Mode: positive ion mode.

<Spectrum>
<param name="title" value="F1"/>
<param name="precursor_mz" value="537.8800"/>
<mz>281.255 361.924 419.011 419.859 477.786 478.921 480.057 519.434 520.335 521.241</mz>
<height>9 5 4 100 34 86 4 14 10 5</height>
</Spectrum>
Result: Reads as inorganic or metal-containing ion. This scan alone may not settle the call. (p = 0.78). RT = 1651 s

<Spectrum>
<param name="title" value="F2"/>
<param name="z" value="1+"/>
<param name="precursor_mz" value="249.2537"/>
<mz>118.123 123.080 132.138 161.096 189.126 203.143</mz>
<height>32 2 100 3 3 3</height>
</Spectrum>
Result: Fragments with one fitting formula: 132.138 C7H18NO+, 118.123 C6H16NO+. No formula scored well. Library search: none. RT = 1655 s

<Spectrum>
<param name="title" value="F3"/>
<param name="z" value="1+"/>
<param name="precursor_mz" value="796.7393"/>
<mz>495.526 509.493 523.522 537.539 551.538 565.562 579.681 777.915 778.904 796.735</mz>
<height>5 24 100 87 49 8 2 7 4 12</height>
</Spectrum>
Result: Best ion formula, uncertain: C49H98NO6+. This scan alone may not settle the call. Some main peaks are unassigned, so the spectrum may be mixed. RT = 1660 s

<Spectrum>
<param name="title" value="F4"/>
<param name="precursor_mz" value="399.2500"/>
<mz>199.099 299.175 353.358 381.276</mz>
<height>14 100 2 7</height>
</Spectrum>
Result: Ion formula C18H40O7P+; adduct and structure open. This scan alone may not settle the call. RT = 1661 s

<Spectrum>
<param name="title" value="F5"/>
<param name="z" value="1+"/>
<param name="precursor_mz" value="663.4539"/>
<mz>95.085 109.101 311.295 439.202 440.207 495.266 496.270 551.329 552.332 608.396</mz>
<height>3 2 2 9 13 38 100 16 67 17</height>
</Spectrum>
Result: Likely Tris(2,4-di-tert-butylphenyl)phosphate, CC(C)(C)c1ccc(OP(=O)(Oc2ccc(C(C)(C)C)cc2C(C)(C)C)Oc2ccc(C(C)(C)C)cc2C(C)(C)C)c(C(C)(C)C)c1 (C42H63O4P, [M+H]+). RT = 1662 s

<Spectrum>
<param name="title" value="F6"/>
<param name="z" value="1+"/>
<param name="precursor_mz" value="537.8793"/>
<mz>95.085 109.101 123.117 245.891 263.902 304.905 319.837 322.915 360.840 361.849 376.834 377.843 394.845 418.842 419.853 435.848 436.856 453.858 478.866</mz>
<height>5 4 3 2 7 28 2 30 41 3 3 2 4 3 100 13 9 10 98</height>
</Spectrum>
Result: Reads as inorganic or metal-containing ion. (p = 0.80). RT = 1664 s

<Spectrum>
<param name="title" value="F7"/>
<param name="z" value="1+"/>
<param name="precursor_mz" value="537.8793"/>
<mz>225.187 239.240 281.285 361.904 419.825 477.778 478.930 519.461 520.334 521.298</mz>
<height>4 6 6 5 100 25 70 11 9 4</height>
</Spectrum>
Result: Reads as inorganic or metal-containing ion. (p = 0.65). RT = 1664 s

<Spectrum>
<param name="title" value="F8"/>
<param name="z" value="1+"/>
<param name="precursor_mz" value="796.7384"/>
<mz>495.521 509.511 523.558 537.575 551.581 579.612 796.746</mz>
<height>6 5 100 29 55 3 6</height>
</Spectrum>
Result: Best ion formula, uncertain: C49H98NO6+. This scan alone may not settle the call. RT = 1668 s

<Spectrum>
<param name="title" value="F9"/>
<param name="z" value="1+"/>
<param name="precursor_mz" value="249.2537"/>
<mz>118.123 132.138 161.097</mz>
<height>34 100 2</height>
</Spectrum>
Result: Fragments with one fitting formula: 132.138 C7H18NO+, 118.123 C6H16NO+. No formula scored well. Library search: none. RT = 1669 s

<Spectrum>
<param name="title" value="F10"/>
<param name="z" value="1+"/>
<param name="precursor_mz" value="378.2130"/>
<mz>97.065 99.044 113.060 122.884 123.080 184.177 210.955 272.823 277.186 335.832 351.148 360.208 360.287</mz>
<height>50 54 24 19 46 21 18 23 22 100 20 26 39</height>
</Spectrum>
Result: Fragments with one fitting formula: 113.060 C6H9O2+, 99.044 C5H7O2+, 97.065 C6H9O+. No formula scored well. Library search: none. RT = 1674 s

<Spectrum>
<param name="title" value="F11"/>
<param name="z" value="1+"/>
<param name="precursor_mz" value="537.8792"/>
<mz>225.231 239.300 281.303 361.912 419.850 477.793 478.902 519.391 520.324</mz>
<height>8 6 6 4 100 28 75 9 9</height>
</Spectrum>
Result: Reads as inorganic or metal-containing ion. This scan alone may not settle the call. (p = 0.78). RT = 1677 s

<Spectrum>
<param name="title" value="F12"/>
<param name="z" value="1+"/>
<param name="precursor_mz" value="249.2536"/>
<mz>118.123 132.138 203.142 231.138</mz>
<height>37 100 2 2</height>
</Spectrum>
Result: Fragments with one fitting formula: 132.138 C7H18NO+, 118.123 C6H16NO+. No formula scored well. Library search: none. RT = 1678 s

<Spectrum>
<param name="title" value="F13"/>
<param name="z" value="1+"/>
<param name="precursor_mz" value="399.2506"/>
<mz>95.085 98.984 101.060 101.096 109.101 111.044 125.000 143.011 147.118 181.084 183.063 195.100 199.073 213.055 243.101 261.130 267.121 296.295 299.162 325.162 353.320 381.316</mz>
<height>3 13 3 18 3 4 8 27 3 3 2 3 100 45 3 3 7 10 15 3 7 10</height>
<ion>"" "H4O4P+" "" "C6H13O+" "" "" "C2H6O4P+" "C2H8O5P+" "" "" "" "" "C6H16O5P+" "" "" "" "" "" "C12H28O6P+" "" "" ""</ion>
</Spectrum>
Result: [M+H]+ of C18H39O7P; probably Tri(butoxyethyl)phosphate, CCCCOCCOP(=O)(OCCOCCCC)OCCOCCCC or a near isomer. Likely class: Organic phosphoric acids and derivatives. (p = 0.87). RT = 1686 s.
Structure candidates for C18H39O7P [M+H]+, most likely first: Tri(butoxyethyl)phosphate, CCCCOCCOP(=O)(OCCOCCCC)OCCOCCCC 0.41; other 0.59

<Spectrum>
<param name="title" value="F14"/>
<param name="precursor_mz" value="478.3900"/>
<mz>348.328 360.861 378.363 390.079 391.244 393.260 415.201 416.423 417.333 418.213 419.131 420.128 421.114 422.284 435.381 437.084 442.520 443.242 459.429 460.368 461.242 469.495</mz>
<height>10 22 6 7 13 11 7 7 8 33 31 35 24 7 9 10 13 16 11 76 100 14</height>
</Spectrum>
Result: Best ion formula, uncertain: C29H52NO4+. This scan alone may not settle the call. Some main peaks are unassigned, so the spectrum may be mixed. RT = 1688 s

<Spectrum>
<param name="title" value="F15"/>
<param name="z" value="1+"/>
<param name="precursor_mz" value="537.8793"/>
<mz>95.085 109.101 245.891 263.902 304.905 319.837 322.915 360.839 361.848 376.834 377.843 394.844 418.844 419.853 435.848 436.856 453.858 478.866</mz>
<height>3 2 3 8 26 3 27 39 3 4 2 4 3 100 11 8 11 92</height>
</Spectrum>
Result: Reads as inorganic or metal-containing ion. (p = 0.80). RT = 1689 s

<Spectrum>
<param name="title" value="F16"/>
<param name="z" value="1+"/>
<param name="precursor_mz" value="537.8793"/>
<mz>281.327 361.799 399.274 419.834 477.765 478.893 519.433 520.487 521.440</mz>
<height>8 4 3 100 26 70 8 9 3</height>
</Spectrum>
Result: Reads as inorganic or metal-containing ion. This scan alone may not settle the call. (p = 0.78). RT = 1690 s

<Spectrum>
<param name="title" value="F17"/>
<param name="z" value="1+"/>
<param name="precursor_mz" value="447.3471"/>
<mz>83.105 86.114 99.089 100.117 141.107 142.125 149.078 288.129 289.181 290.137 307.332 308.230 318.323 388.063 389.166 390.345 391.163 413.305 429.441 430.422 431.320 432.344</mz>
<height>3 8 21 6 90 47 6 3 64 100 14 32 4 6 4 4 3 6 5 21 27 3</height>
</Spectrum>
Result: Best ion formula, uncertain: C28H47O4+. This scan alone may not settle the call. Some main peaks are unassigned, so the spectrum may be mixed. RT = 1691 s

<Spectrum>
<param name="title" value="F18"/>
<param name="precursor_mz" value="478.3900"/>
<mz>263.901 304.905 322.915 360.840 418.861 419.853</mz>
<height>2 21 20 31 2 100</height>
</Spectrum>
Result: Best ion formula, uncertain: C29H52NO4+. This scan alone may not settle the call. Some main peaks are unassigned, so the spectrum may be mixed. RT = 1696 s

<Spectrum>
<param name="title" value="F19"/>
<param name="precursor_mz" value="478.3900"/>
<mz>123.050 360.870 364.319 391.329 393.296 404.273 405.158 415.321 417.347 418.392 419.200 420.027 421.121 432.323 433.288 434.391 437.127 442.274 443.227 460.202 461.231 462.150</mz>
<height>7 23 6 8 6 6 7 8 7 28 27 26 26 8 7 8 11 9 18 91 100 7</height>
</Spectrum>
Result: Best ion formula, uncertain: C29H52NO4+. This scan alone may not settle the call. RT = 1698 s

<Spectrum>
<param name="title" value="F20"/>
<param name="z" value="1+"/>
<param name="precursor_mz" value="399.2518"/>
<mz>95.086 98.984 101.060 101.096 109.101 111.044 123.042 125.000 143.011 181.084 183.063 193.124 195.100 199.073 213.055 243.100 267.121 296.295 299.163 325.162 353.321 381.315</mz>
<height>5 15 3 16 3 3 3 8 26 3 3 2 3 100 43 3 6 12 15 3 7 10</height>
<ion>"C7H11+" "H4O4P+" "" "C6H13O+" "" "" "" "C2H6O4P+" "C2H8O5P+" "" "" "" "" "C6H16O5P+" "" "" "" "" "C12H28O6P+" "" "" ""</ion>
</Spectrum>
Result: [M+H]+ of C18H39O7P; probably Tri(butoxyethyl)phosphate, CCCCOCCOP(=O)(OCCOCCCC)OCCOCCCC or a near isomer. Likely class: Organic phosphoric acids and derivatives. (p = 0.87). RT = 1699 s.
Structure candidates for C18H39O7P [M+H]+, most likely first: Tri(butoxyethyl)phosphate, CCCCOCCOP(=O)(OCCOCCCC)OCCOCCCC 0.41; other 0.59

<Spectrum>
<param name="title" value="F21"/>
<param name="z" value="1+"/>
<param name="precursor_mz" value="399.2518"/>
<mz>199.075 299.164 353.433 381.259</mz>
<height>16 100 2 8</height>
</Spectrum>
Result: Tentative formulas, best first: C25H35O4+ (64% of fragment height). Top candidate: [M+H]+ of C25H34O4. If C25H35O4+: peaks explained: 299.164 C19H23O3+, 199.075 C13H11O2+. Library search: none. RT = 1700 s

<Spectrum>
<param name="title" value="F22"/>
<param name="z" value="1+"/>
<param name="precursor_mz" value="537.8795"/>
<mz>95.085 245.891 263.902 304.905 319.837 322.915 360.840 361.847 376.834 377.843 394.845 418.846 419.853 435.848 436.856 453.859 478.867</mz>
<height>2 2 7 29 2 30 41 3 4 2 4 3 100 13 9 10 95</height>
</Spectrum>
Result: Reads as inorganic or metal-containing ion. (p = 0.80). RT = 1702 s

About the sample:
MS platform: LTQ Velos ETD
Sample metadata: method: LC-MS/MS lipidomics positive mode; run type: blank
Study: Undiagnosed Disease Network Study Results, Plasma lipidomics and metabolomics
